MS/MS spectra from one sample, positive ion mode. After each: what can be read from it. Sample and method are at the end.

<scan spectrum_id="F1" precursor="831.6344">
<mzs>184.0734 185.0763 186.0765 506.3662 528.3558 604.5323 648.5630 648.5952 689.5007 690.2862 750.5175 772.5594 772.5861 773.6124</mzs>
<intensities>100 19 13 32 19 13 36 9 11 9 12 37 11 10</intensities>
<label>"C5H15NO4P+" "" "" "C29H51N2O3P+•" "" "" "" "" "C40H70N2O5P+" "" "" "" "C46H81N2O5P+•" ""</label>
</scan>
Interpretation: Best ion formula, uncertain: C49H88N2O6P+. Estimated probability 0.64. Elutes at 7.0 min.

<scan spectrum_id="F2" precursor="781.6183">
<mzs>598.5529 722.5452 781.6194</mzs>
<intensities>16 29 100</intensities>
<label>"" "C40H78NNaO6P+" "precursor"</label>
</scan>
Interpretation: Likely formula C43H87N2O6P ([M+Na]+, ion C43H87N2NaO6P+). Class: Sphingolipids. Estimated probability 0.95. Elutes at 7.1 min.

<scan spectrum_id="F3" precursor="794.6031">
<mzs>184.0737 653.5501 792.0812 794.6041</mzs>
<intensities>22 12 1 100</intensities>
<label>"C5H15NO4P+" "" "" "precursor"</label>
</scan>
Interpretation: Likely formula C46H84NO7P ([M+H]+, ion C46H85NO7P+). Class: Glycerophospholipids. Estimated probability 0.83. Elutes at 7.1 min.

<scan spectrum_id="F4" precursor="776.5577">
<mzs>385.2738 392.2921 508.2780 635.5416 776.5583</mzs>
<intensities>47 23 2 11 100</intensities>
<label>"" "C20H43NO4P+" "" "C43H71O3+" "precursor"</label>
</scan>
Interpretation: Tentatively the lipid PE O-40:7 (C45H78NO7P, [M+H]+). Estimated probability 0.51. Elutes at 7.2 min.

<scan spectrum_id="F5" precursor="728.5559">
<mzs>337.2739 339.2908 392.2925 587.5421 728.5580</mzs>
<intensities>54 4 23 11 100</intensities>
<label>"C21H37O3+" "C21H39O3+" "C20H43NO4P+" "C39H71O3+" "precursor"</label>
</scan>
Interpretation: Tentatively the lipid PE O-36:3 (C41H78NO7P, [M+H]+). Estimated probability 0.52. Elutes at 7.3 min.

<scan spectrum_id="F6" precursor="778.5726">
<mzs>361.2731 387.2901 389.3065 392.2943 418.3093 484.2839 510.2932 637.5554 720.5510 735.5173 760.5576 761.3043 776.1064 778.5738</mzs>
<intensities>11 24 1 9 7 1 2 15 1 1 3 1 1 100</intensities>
<label>"C23H37O3+" "C25H39O3+" "C25H41O3+" "" "" "C25H43NO6P+" "" "" "" "" "" "" "" "precursor"</label>
</scan>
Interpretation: Tentatively the lipid PE O-40:6 (C45H80NO7P, [M+H]+). Estimated probability 0.55. Elutes at 7.3 min.

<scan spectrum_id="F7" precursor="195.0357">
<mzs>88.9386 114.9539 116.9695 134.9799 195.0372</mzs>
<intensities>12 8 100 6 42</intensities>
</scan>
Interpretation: Likely inorganic or metal-containing ion. Estimated probability 0.80. Elutes at 7.5 min.

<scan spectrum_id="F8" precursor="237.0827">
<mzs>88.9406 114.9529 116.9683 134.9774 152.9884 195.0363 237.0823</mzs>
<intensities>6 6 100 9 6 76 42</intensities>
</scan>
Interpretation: Likely calcium adduct ion: CaC8H21O3S+. Estimated probability 0.93. Elutes at 7.5 min.

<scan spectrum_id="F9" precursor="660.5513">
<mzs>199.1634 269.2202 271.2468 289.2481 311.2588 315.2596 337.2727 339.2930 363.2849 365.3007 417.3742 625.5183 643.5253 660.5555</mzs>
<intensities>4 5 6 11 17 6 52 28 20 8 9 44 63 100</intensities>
<label>"" "" "" "" "C19H35O3+" "" "C21H37O3+" "C24H37N+•" "" "" "C28H49O2+" "C41H69O4+" "" "precursor"</label>
</scan>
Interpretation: The ion is C41H74NO5+. Class: Glycerolipids. This scan alone may not settle the call. Estimated probability 0.94. Elutes at 7.5 min.

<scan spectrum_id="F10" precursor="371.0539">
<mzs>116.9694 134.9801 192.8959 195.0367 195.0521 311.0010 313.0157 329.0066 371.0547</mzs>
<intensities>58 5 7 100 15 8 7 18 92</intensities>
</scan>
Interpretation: Likely metal adduct ion. Estimated probability 0.78. Elutes at 7.5 min.

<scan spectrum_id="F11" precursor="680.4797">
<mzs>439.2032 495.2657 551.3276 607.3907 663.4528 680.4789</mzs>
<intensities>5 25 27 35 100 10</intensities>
<label>"C26H32O4P+" "C30H40O4P+" "C34H48O4P+" "C38H56O4P+" "C42H64O4P+" "precursor"</label>
</scan>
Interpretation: [M+NH4]+ of C42H63O4P, probably Tris(2,4-di-tert-butylphenyl)phosphate, CC(C)(C)c1ccc(OP(=O)(Oc2ccc(C(C)(C)C)cc2C(C)(C)C)Oc2ccc(C(C)(C)C)cc2C(C)(C)C)c(C(C)(C)C)c1. Estimated probability 0.73. Elutes at 7.6 min.
Candidates for C42H63O4P [M+NH4]+, with the chance of each: Tris(2,4-di-tert-butylphenyl)phosphate, CC(C)(C)c1ccc(OP(=O)(Oc2ccc(C(C)(C)C)cc2C(C)(C)C)Oc2ccc(C(C)(C)C)cc2C(C)(C)C)c(C(C)(C)C)c1 0.73 | tris(3,5-ditert-butylphenyl) phosphate, CC(C)(C)c1cc(OP(=O)(Oc2cc(C(C)(C)C)cc(C(C)(C)C)c2)Oc2cc(C(C)(C)C)cc(C(C)(C)C)c2)cc(C(C)(C)C)c1 0.04 | other 0.23

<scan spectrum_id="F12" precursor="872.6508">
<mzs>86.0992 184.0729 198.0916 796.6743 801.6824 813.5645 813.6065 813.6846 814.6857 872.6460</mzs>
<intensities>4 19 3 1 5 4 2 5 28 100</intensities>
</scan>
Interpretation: Best ion formula, uncertain: C50H92NNaO7P+. Elutes at 7.6 min.

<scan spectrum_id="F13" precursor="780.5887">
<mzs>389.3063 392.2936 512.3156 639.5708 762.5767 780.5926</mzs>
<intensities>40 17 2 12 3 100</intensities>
<label>"C25H41O3+" "" "C27H47NO6P+" "C43H75O3+" "C45H81NO6P+" "precursor"</label>
</scan>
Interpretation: Tentatively the lipid PE O-40:5 (C45H82NO7P, [M+H]+). Estimated probability 0.52. Elutes at 7.6 min.

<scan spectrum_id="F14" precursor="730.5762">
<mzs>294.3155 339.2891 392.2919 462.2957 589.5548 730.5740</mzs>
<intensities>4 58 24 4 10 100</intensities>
<label>"C20H40N+" "C21H39O3+" "C20H43NO4P+" "C23H45NO6P+" "C39H73O3+" "precursor"</label>
</scan>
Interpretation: Tentatively the lipid PE O-36:2 (C41H80NO7P, [M+H]+). Estimated probability 0.55. Elutes at 7.7 min.

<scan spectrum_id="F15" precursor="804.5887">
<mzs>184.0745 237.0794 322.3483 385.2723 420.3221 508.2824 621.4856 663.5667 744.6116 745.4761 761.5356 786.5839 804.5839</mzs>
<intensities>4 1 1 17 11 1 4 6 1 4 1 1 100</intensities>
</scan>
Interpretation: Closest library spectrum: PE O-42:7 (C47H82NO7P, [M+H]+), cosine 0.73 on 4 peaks; too weak to name it. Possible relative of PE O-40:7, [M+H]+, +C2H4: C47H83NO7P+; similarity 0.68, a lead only. Elutes at 7.7 min.

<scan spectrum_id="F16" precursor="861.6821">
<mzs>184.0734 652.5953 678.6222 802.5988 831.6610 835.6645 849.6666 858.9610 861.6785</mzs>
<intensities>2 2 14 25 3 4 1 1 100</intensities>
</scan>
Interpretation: Best ion formula, uncertain: C49H95N2NaO6P+. This ion alone may not settle the call. Elutes at 7.8 min.

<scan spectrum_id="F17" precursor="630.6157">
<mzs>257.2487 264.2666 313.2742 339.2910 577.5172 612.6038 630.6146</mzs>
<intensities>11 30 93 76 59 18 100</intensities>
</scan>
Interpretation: Best ion formula, uncertain: C42H80NO2+. This scan alone may not settle the call. Elutes at 7.9 min.

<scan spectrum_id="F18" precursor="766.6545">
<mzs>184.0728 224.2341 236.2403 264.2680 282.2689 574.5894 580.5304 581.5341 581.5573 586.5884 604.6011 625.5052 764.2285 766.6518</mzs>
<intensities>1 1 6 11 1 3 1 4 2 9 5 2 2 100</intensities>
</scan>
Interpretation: Best ion formula, uncertain: C46H88NO7+. This scan alone may not settle the call. Elutes at 7.9 min.

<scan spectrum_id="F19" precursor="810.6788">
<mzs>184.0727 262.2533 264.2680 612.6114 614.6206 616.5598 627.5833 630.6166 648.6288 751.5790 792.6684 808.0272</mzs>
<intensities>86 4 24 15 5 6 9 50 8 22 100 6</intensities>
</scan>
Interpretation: Precursor loses H2O to 792.6684, C6H12O6 to 630.6166. Elutes at 8.0 min.

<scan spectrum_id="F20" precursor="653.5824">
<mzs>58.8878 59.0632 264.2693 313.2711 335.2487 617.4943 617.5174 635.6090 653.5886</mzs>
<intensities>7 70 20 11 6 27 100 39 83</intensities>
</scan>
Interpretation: Best ion formula, uncertain: C39H77N2O5+. This scan alone may not settle the call. Elutes at 8.0 min.

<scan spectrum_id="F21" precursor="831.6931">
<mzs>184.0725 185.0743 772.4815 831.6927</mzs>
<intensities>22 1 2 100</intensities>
<label>"C5H15NO4P+" "" "" "precursor"</label>
</scan>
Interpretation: Tentatively the lipid SM 42:1;O3 (C47H95N2O7P, [M+H]+). Estimated probability 0.54. Elutes at 8.0 min.

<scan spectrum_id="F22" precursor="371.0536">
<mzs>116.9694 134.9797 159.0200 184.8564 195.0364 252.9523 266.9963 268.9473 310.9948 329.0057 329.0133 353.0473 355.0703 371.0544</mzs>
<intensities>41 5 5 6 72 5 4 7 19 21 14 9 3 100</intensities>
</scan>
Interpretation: Likely metal adduct ion. Estimated probability 0.78. Elutes at 8.1 min.

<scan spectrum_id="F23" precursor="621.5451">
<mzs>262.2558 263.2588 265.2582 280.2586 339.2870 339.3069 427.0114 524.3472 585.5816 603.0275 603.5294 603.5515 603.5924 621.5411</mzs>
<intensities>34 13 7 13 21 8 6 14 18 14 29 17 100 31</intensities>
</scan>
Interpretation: Best ion formula, uncertain: C39H73O5+. Much of the strong signal is not assigned to this ion. Elutes at 8.1 min.

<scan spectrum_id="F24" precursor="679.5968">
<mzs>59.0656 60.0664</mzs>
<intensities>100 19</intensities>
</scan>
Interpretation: Best ion formula, uncertain: C41H79N2O5+. This ion alone may not settle the call. Elutes at 8.1 min.

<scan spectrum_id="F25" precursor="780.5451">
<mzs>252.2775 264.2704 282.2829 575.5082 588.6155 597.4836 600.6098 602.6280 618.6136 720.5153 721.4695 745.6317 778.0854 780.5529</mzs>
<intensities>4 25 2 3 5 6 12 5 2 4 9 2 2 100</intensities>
<label>"" "C18H34N+" "" "" "" "" "" "" "" "" "" "" "" "precursor"</label>
</scan>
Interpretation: Best ion formula, uncertain: C42H80NNaO8P+. This scan alone may not settle the call. Estimated probability 0.70. Elutes at 8.1 min.

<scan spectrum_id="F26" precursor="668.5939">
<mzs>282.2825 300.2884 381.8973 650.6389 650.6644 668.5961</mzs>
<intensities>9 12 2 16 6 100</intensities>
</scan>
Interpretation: The ion is C42H79NNaO3+. This ion alone may not settle the call. Elutes at 8.1 min.

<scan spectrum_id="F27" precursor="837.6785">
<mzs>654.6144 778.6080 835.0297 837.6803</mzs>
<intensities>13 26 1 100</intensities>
<label>"" "C44H86NNaO6P+" "" "precursor"</label>
</scan>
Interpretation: Likely formula C47H95N2O6P ([M+Na]+, ion C47H95N2NaO6P+). Estimated probability 0.90. Elutes at 8.2 min.

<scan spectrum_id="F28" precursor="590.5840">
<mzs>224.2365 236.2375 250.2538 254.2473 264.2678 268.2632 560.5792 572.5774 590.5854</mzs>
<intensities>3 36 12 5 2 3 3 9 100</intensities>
<label>"C15H30N+" "C16H30N+" "C17H32N+" "C16H32NO+" "C18H34N+" "C17H34NO+" "C38H74NO+" "C39H74NO+" "precursor"</label>
</scan>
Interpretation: Tentatively the lipid Cer 39:1;O2 (C39H77NO3, [M+H-H2O]+). Estimated probability 0.56. Elutes at 8.3 min.

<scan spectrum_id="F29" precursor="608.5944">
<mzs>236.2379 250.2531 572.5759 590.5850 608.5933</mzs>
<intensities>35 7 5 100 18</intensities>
<label>"C16H30N+" "C17H32N+" "C39H74NO+" "C39H76NO2+" "precursor"</label>
</scan>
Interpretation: Tentatively the lipid Cer 39:1;O2 (C39H77NO3, [M+H]+). Estimated probability 0.62. Elutes at 8.3 min.

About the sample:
Species named by the depositors: Homo sapiens/Rattus norvegicus
Study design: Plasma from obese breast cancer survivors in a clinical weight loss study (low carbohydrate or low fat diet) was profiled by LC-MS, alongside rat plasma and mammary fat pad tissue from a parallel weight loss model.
Sample metadata: method: QTOF positive mode
Title: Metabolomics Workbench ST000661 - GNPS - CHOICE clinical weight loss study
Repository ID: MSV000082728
